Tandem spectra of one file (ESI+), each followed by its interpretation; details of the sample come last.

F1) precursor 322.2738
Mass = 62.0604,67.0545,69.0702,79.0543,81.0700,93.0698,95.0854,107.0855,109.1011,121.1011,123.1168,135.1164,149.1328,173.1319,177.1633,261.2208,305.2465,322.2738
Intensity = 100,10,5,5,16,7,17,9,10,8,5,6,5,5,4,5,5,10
annotation = C2H8NO+,C5H7+,C5H9+,C6H7+,C6H9+,C7H9+,C7H11+,C8H11+,C8H13+,C9H13+,C9H15+,C10H15+,C11H17+,C13H17+,C13H21+,C18H29O+ (C2H7NO lost),C20H33O2+ (NH3 lost),C20H36NO2+ (precursor)
Tentatively the lipid NAE 18:3 (C20H35NO2, [M+H]+). (p = 0.97). tR 4.8 min.

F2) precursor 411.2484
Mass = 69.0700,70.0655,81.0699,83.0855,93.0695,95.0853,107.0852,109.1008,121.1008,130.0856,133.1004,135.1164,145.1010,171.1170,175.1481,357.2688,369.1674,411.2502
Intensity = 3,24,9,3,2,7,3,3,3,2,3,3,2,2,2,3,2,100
Formula candidates: C21H35N2O6+ 0.33. Small ions: 171.1170 C13H15+, 145.1010 C11H13+, 135.1164 C10H15+, 133.1004 C10H13+, 121.1008 C9H13+, 109.1008 C8H13+, 107.0852 C8H11+, 95.0853 C7H11+, 93.0695 C7H9+, 83.0855 C6H11+, 81.0699 C6H9+, 70.0655 C4H8N+, 69.0700 C5H9+. tR 4.8 min.

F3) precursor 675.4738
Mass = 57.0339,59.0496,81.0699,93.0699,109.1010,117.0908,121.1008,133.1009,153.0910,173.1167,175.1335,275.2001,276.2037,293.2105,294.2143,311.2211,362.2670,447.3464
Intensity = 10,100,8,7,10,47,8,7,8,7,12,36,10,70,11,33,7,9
Small ions: 133.1009 C10H13+, 121.1008 C9H13+, 109.1010 C8H13+, 93.0699 C7H9+, 81.0699 C6H9+, 59.0496 C3H7O+, 57.0339 C3H5O+. tR 4.8 min.

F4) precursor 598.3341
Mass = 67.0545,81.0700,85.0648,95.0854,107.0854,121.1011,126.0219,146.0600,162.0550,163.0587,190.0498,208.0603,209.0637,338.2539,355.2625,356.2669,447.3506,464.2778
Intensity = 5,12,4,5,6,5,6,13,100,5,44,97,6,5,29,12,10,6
Small ions: 121.1011 C9H13+, 107.0854 C8H11+, 95.0854 C7H11+, 81.0700 C6H9+. tR 4.9 min.

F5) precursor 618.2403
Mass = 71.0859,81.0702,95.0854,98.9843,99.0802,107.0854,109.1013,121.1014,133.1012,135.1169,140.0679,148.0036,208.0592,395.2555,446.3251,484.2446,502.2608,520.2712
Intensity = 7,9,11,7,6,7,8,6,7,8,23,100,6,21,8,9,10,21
annotation = C5H11+,C6H9+,C7H11+,-,C6H11O+,C8H11+,C8H13+,C9H13+,C10H13+,C10H15+,C5H11NNaO2+,-,C10H10NO4+,-,C25H45NNaO4+,-,-,C26H43NNaO6S+ (H2O4S lost)
[M+Na]+ of C26H45NO10S2; a weak lead is 3-Sulfocholyltaurine, CC(CCC(=O)NCCS(=O)(=O)O)C1CCC2C3C(O)CC4CC(OS(=O)(=O)O)CCC4(C)C3CC(O)C12C or something close to it. This scan alone may not settle the call. (p = 0.50). tR 4.9 min.
Chance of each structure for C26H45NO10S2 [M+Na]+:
3-Sulfocholyltaurine, CC(CCC(=O)NCCS(=O)(=O)O)C1CCC2C3C(O)CC4CC(OS(=O)(=O)O)CCC4(C)C3CC(O)C12C: 0.11
CC(CCC(=O)NCCS(=O)(=O)O)C1CCC2C3C(OS(=O)(=O)O)CC4CC(O)CCC4(C)C3CC(O)C12C: 0.07
CC(CCC(=O)NCCS(=O)(=O)O)C1CCC2C3C(OS(=O)(=O)O)C(O)C4CC(O)CCC4(C)C3CCC12C: 0.06
not listed: 0.76

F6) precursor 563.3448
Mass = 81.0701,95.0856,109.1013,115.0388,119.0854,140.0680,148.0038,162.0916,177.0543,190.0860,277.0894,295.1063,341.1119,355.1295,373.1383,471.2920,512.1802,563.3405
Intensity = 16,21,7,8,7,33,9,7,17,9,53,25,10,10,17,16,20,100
Small ions: 119.0854 C9H11+, 115.0388 C5H7O3+, 109.1013 C8H13+, 95.0856 C7H11+, 81.0701 C6H9+. tR 4.9 min.

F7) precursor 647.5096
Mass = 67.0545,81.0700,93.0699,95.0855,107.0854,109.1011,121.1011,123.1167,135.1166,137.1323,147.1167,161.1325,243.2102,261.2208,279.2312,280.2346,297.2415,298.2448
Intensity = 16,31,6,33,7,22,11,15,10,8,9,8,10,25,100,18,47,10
annotation = C5H7+,C6H9+,C7H9+,C7H11+,C8H11+,C8H13+,C9H13+,C9H15+,C10H15+,C10H17+,C11H15+,C12H17+,C18H27+,C18H29O+,C18H31O2+,-,C18H33O3+,-
Ion formula probably C36H71O9+. Another ion of the same compound would help confirm this. (p = 0.75). tR 4.9 min.

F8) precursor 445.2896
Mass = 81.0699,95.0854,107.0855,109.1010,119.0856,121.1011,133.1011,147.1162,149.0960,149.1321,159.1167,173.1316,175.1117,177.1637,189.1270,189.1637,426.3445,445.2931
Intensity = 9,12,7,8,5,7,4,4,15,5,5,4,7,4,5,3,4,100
annotation = C6H9+,C7H11+,C8H11+,C8H13+,C9H11+,C9H13+,C10H13+,C11H15+,C10H13O+,C11H17+,C12H15+,C13H17+,C12H15O+,C13H21+,C13H17O+,C14H21+,-,C25H42NaO5+ (precursor)
Ion formula probably C25H42NaO5+. Another ion of the same compound would help confirm this. (p = 0.57). tR 4.9 min.

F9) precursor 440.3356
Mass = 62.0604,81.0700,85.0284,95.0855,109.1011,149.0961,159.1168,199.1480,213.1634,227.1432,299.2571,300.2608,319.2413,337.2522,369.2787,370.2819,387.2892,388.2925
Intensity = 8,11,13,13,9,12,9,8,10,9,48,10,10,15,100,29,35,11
annotation = -,C6H9+,C4H5O2+,C7H11+,C8H13+,C10H13O+,C12H15+,C15H19+,C16H21+,C16H19O+,C18H35O3+,-,-,C24H33O+,C25H37O2+ (H9NO3 lost),-,C25H39O3+ (2 H2O + NH3 lost),-
[M+NH4]+ of C25H42O5; probably Cholic Acid, Methyl Ester, COC(=O)CCC(C)C1CCC2C3C(O)CC4CC(O)CCC4(C)C3CC(O)C12C or a near isomer. (p = 0.89). tR 4.9 min.
Chance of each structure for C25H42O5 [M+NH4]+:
Cholic Acid, Methyl Ester, COC(=O)CCC(C)C1CCC2C3C(O)CC4CC(O)CCC4(C)C3CC(O)C12C: 0.26
CC(CC(C)C1CCC2C3C(O)CC4CC(O)CCC4(C)C3CC(O)C12C)C(=O)O: 0.06
COC(=O)CCC(C)C1CC(O)C2C3C(O)CC4CC(O)CCC4(C)C3CCC12C: 0.03
not listed: 0.65

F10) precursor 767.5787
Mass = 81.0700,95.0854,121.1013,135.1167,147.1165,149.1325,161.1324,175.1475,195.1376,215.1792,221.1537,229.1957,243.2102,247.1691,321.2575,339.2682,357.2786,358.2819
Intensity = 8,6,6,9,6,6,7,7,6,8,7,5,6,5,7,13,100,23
annotation = C6H9+,C7H11+,C9H13+,C10H15+,C11H15+,C11H17+,C12H17+,C13H19+,C12H19O2+,C16H23+,C14H21O2+,C17H25+,C18H27+,C16H23O2+,C24H33+,C24H35O+,C24H37O2+,-
[M+H]+ of C48H78O7; a weak lead is CC(CCC(=O)OC1CCC2(C)C(CCC3C2CC(O)C2(C)C(C(C)CCC(=O)O)CCC32)C1)C1CCC2C3CCC4CC(O)CCC4(C)C3CC(O)C12C or something close to it. Likely class: Steroids and steroid derivatives. (p = 0.51). tR 5.0 min.

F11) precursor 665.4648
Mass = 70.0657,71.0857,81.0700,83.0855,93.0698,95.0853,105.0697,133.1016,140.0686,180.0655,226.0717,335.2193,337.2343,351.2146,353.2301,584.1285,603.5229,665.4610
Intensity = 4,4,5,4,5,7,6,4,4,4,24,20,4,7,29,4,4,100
Small ions: 133.1016 C10H13+, 105.0697 C8H9+, 95.0853 C7H11+, 93.0698 C7H9+, 83.0855 C6H11+, 81.0700 C6H9+, 71.0857 C5H11+, 70.0657 C4H8N+. tR 5.0 min.

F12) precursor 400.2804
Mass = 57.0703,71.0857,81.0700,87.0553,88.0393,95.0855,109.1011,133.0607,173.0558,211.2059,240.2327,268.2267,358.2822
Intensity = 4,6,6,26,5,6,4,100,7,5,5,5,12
annotation = C4H9+,C5H11+,C6H9+,C3H7N2O+,C3H6NO2+,C7H11+,C8H13+,C4H9N2O3+,C6H9N2O4+,C14H27O+,C15H30NO+,C16H30NO2+,-
[M+H]+ of C20H37N3O5; a weak lead is CCCCCCCCCCCCCC(=O)NCC(=O)NC(CC(N)=O)C(=O)O or something close to it. (p = 0.67). tR 5.0 min.
Chance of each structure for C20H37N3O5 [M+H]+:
CCCCCCCCCCCCCC(=O)NCC(=O)NC(CC(N)=O)C(=O)O: 0.67
not listed: 0.33

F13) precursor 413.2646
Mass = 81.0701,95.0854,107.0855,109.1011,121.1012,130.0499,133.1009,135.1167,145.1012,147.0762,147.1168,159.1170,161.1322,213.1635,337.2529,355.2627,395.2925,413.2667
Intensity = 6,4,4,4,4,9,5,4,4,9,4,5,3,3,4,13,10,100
annotation = C6H9+,C7H11+,C8H11+,C8H13+,C9H13+,-,C10H13+,C10H15+,C11H13+,-,C11H15+,C12H15+,C12H17+,C16H21+,C24H33O+ (H5NaO3 lost),-,-,C24H38NaO4+ (precursor)
Likely formula C24H38O4 ([M+Na]+, ion C24H38NaO4+). (p = 0.94). tR 5.0 min.
Chance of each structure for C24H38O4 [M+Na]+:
Apocholic acid, CC(CCC(=O)O)C1CCC2=C3CCC4CC(O)CCC4(C)C3CC(O)C21C: 0.21
3a,7k-chenodeoxy-cholic-acid, CC(CCC(=O)O)C1CCC2C3C(=O)CC4CC(O)CCC4(C)C3CCC12C: 0.19
6beta-Hydroxy-3-oxo-5beta-cholan-24-oic Acid, CC(CCC(=O)O)C1CCC2C3CC(O)C4CC(=O)CCC4(C)C3CCC12C: 0.06
3beta-Hydroxy-11-oxo-5beta-cholan-24-oic Acid, CC(CCC(=O)O)C1CCC2C3CCC4CC(O)CCC4(C)C3C(=O)CC12C: 0.06
not listed: 0.48

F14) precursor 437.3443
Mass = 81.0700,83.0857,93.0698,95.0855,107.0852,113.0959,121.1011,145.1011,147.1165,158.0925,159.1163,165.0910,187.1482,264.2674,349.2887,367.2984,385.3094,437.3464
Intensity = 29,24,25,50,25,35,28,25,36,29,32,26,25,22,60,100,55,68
Ion formula probably C26H46NO4+. The selected precursor is its M+1 isotope peak. (p = 0.73). tR 5.0 min.

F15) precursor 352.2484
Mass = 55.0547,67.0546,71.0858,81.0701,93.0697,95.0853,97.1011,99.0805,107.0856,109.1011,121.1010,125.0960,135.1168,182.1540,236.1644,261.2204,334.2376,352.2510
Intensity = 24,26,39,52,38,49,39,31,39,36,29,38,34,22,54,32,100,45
annotation = C4H7+,C5H7+,C5H11+,C6H9+,C7H9+,C7H11+,C7H13+,C6H11O+,C8H11+,C8H13+,C9H13+,C8H13O+,C10H15+,C11H20NO+,C14H22NO2+,C18H29O+ (C2H5NO3 lost),C20H32NO3+ (H2O lost),C20H34NO4+ (precursor)
Tentatively the lipid FA 18:3;O amide of glycine (C20H33NO4, [M+H]+). (p = 0.59). tR 5.0 min.

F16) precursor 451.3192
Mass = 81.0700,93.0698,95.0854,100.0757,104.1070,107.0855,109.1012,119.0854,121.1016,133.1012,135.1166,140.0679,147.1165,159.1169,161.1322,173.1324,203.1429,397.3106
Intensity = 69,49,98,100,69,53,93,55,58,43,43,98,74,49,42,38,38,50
annotation = C6H9+,C7H9+,C7H11+,-,-,C8H11+,C8H13+,C9H11+,C9H13+,C10H13+,C10H15+,-,C11H15+,C12H15+,C12H17+,C13H17+,C14H19O+,C27H41O2+ (C3H2O lost)
Ion formula probably C30H43O3+. This scan alone may not settle the call. (p = 0.76). tR 5.0 min.

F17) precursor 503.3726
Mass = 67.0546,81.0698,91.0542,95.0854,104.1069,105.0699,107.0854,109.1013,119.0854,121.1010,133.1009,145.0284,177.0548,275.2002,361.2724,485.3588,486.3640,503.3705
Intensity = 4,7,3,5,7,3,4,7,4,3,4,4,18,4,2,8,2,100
annotation = C5H7+,C6H9+,C7H7+,C7H11+,-,C8H9+,C8H11+,C8H13+,C9H11+,C9H13+,C10H13+,C9H5O2+,C10H9O3+,C18H27O2+,C23H37O3+,-,-,C31H51O5+ (precursor)
Composition C31H51O5+; not identified further. This scan alone may not settle the call. (p = 0.95). tR 5.0 min.

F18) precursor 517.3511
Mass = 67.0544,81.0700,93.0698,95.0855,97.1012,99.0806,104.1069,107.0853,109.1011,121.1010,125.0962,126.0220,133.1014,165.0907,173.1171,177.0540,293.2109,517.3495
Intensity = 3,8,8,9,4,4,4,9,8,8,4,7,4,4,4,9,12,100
annotation = C5H7+,C6H9+,C7H9+,C7H11+,C7H13+,C6H11O+,-,C8H11+,C8H13+,C9H13+,C8H13O+,-,C10H13+,C10H13O2+,C9H17O3+,C10H9O3+,C18H29O3+,C31H49O6+ (precursor)
Ion formula probably C31H49O6+. (p = 0.84). tR 5.0 min.
Chance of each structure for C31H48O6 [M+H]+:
Fusidic acid, CC(=O)OC1CC2(C)C(CC(O)C3C4(C)CCC(O)C(C)C4CCC32C)C1=C(CCC=C(C)C)C(=O)O: 0.10
not listed: 0.90

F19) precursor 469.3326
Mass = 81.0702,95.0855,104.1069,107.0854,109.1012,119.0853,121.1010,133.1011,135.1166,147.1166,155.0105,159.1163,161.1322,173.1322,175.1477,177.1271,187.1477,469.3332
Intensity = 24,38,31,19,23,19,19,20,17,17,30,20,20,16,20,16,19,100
Small ions: 173.1322 C13H17+, 161.1322 C12H17+, 159.1163 C12H15+, 147.1166 C11H15+, 135.1166 C10H15+, 133.1011 C10H13+, 121.1010 C9H13+, 119.0853 C9H11+, 109.1012 C8H13+, 107.0854 C8H11+, 104.1069 C5H14NO+, 95.0855 C7H11+, 81.0702 C6H9+. tR 5.1 min.

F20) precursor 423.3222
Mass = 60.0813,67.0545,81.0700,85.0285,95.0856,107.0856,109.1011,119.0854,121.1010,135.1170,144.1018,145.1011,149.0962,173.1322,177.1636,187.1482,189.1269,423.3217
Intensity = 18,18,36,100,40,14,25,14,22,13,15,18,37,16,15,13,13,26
Formula candidates: C24H43N2O4+ 0.42. Small ions: 173.1322 C13H17+, 149.0962 C10H13O+, 145.1011 C11H13+, 135.1170 C10H15+, 121.1010 C9H13+, 119.0854 C9H11+, 109.1011 C8H13+, 107.0856 C8H11+, 95.0856 C7H11+, 85.0285 C4H5O2+, 81.0700 C6H9+, 67.0545 C5H7+, 60.0813 C3H10N+. tR 5.1 min.

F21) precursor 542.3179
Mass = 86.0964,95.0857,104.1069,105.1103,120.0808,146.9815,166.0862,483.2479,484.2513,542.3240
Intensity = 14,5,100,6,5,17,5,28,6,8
annotation = C5H12N+,C7H11+,C5H14NO+,-,C8H10N+,C2H5NaO4P+,C9H12NO2+,C23H41NaO7P+ (C3H9N lost),-,C26H50NNaO7P+ (precursor)
Likely formula C26H50NO7P ([M+Na]+, ion C26H50NNaO7P+). Likely class: Glycerophospholipids. (p = 0.94). tR 5.1 min.

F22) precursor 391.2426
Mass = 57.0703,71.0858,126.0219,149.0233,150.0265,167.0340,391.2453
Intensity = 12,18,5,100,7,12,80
Small ions: 71.0858 C5H11+, 57.0703 C4H9+. tR 5.1 min.

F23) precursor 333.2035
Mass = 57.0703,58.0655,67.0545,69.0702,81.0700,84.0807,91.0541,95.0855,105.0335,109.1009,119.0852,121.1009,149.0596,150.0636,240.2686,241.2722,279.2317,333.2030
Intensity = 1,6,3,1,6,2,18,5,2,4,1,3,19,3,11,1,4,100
annotation = C4H9+,-,C5H7+,C5H9+,C6H9+,-,C7H7+,C7H11+,C7H5O+,C8H13+,C9H11+,C9H13+,C9H9O2+,-,-,-,-,C18H30NaO4+ (precursor)
Ion formula probably C18H30NaO4+. (p = 0.58). tR 5.1 min.

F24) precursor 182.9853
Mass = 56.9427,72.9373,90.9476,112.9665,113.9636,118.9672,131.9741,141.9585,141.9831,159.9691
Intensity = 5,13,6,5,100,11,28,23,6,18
Likely inorganic or metal-containing ion. (p = 0.80). tR 5.1 min.

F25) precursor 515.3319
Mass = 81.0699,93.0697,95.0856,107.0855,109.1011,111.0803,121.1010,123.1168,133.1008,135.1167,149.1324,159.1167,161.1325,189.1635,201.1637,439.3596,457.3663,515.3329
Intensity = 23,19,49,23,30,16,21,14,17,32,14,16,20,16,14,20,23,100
Formula candidates: C26H47N2O8+ 0.27; C38H43O+ 0.18. Small ions: 161.1325 C12H17+, 159.1167 C12H15+, 149.1324 C11H17+, 135.1167 C10H15+, 133.1008 C10H13+, 123.1168 C9H15+, 121.1010 C9H13+, 109.1011 C8H13+, 107.0855 C8H11+, 95.0856 C7H11+, 93.0697 C7H9+, 81.0699 C6H9+. tR 5.1 min.

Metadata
Source: Mus musculus
Acquired on: Q Exactive
Preparation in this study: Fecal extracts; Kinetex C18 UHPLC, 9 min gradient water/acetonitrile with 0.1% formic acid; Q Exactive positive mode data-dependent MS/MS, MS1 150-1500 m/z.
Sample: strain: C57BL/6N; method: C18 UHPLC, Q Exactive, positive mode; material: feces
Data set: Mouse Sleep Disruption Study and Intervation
